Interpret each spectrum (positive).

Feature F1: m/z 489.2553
86.096:999[C5H12N+] 243.134:208[C11H19N2O4+] 70.066:206[C4H8N+] 229.119:197[C10H17N2O4+] 129.103:180[C6H13N2O+] 72.081:173[C4H10N+] 197.129:151[C10H17N2O2+] 201.124:148 84.081:130[C5H10N+] 132.102:81[C6H14NO2+] 217.083:69 102.055:64[C4H8NO2+] 183.113:62[C9H15N2O2+] 245.079:62 215.139:48[C10H19N2O3+] 415.221:42 181.061:41[C8H9N2O3+] 474.881:37 84.045:37 242.150:36
ID: Ion C21H37N4O9+, likely [M+H]+ of C21H36N4O9; structure open. (p = 0.88). Observed at 2.5 min.

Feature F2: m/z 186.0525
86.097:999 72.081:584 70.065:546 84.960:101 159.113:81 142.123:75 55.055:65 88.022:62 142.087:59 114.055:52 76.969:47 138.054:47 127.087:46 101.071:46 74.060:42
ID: Composition C9H9NNaO2+; not identified further. This ion alone may not settle the call. Much of the strong signal is not assigned to this ion. Observed at 2.6 min.

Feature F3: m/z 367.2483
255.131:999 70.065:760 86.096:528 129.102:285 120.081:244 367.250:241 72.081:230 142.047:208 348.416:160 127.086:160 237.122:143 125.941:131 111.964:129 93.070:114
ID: Small ions: 129.102 C6H13N2O+, 120.081 C8H10N+, 93.070 C7H9+, 86.096 C5H12N+, 72.081 C4H10N+, 70.065 C4H8N+. Observed at 2.8 min.

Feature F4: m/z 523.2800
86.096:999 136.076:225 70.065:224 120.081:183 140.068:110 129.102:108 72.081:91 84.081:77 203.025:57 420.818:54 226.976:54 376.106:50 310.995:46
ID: Small ions: 136.076 C8H10NO+, 129.102 C6H13N2O+, 120.081 C8H10N+, 86.096 C5H12N+, 84.081 C5H10N+, 72.081 C4H10N+, 70.065 C4H8N+. Observed at 2.9 min.

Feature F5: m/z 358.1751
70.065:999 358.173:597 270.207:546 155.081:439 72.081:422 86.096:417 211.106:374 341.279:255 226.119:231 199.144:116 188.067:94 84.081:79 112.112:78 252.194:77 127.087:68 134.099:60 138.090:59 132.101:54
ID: Small ions: 155.081 C7H11N2O2+, 127.087 C6H11N2O+, 112.112 C7H14N+, 86.096 C5H12N+, 84.081 C5H10N+, 72.081 C4H10N+, 70.065 C4H8N+. Observed at 3.0 min.

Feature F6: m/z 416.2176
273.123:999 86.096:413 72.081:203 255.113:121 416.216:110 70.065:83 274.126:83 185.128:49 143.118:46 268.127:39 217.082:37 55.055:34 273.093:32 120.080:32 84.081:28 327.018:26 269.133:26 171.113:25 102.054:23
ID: Formula candidates: C22H30N3O5+ (82% of fragment height). Top candidate: [M+H]+ of C22H29N3O5. Under C22H30N3O5+: peaks explained: 273.123 C15H17N2O3+, 255.113 C15H15N2O2+, 185.128 C9H17N2O2+, 143.118 C7H15N2O+, 86.096 C5H12N+, 72.081 C4H10N+, 70.065 C4H8N+. Observed at 3.0 min.

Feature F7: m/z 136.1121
136.112:999[precursor] 91.054:117[C7H7+ (C2H7N lost)] 121.089:73[C8H11N+•] 119.049:59 107.085:20[C8H11+ (CH3N lost)] 93.070:19[C7H9+ (C2H5N lost)] 109.101:9[C8H13+ (HCN lost)] 67.054:7[C5H7+ (C4H7N lost)] 118.065:6 95.086:5[C7H11+ (C2H3N lost)] 114.030:5
ID: Composition C9H14N+; not identified further. This scan alone may not settle the call. (p = 0.98). Observed at 3.2 min.

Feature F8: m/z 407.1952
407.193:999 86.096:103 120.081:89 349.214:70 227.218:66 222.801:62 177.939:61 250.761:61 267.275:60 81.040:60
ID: Best ion formula, uncertain: C22H28N2NaO4+. This ion alone may not settle the call. Observed at 3.2 min.

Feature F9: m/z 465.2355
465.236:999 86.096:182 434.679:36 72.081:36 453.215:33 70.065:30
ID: Small ions: 86.096 C5H12N+, 72.081 C4H10N+, 70.065 C4H8N+. Observed at 3.3 min.

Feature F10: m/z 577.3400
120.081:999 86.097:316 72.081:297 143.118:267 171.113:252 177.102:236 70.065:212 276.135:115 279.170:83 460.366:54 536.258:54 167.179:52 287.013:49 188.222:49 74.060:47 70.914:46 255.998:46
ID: Small ions: 171.113 C8H15N2O2+, 167.179 C12H23+, 143.118 C7H15N2O+, 120.081 C8H10N+, 86.097 C5H12N+, 72.081 C4H10N+, 70.065 C4H8N+. Observed at 3.4 min.

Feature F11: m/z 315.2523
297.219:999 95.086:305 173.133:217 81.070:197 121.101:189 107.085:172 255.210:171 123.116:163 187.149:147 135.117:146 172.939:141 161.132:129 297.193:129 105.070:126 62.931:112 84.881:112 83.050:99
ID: Best ion formula, uncertain: C18H35O4+. Observed at 4.4 min.

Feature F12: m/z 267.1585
123.044:999[C7H7O2+ (C8H16O2 lost)] 249.148:410[C15H21O3+ (H2O lost)] 157.061:387 149.060:227[C9H9O2+ (C6H14O2 lost)] 227.139:208 137.096:174[C9H13O+ (C6H10O3 lost)] 249.185:172 163.075:155[C10H11O2+ (C5H12O2 lost)] 121.101:118[C9H13+ (C6H10O4 lost)] 231.174:61 83.085:48[C6H11+ (C9H12O4 lost)] 95.086:48[C7H11+ (C8H12O4 lost)] 69.070:45[C5H9+ (C10H14O4 lost)] 55.055:40[C4H7+] 221.154:38 93.070:35 91.054:35 81.070:35 157.192:33 133.102:33 151.112:31 79.055:30 119.085:30 126.120:29 67.055:28 123.080:27
ID: Best ion formula, uncertain: C15H23O4+. (p = 0.53). Observed at 4.4 min.
Chance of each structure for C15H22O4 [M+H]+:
- O=C(O)CCCCCCCCc1ccc(O)c(O)c1 0.14
- something else 0.86

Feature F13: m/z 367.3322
367.332:999[precursor] 350.304:853[C22H40NO2+ (NH3 lost)] 72.081:513[C4H10N+] 351.306:84 228.152:80 80.921:71 94.972:64 78.077:64
ID: A weak lead: FA 18:2;O amide of putrescine, C22H42N2O2, [M+H]+. (p = 0.67). Observed at 5.0 min.

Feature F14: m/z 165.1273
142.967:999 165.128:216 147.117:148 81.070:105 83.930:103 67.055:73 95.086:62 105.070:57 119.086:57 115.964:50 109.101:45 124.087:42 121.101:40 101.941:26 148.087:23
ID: Composition C11H17O+; not identified further. This scan alone may not settle the call. Much of the strong signal is not assigned to this ion. Observed at 5.4 min.

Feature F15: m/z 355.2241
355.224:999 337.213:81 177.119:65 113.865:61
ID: Best ion formula, uncertain: C21H32NaO3+. Observed at 6.0 min.

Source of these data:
Organism or sample type: Rattus
MS platform: Q Exactive
Preparation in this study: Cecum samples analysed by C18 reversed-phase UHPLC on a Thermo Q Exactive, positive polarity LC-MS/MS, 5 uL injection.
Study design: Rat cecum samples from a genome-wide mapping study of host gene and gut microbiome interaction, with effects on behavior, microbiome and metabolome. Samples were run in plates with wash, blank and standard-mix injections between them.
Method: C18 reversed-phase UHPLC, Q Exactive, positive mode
Material: cecum
Project: SEED - Rat Cecum
Tags: SEED, CMI, rat, cecum
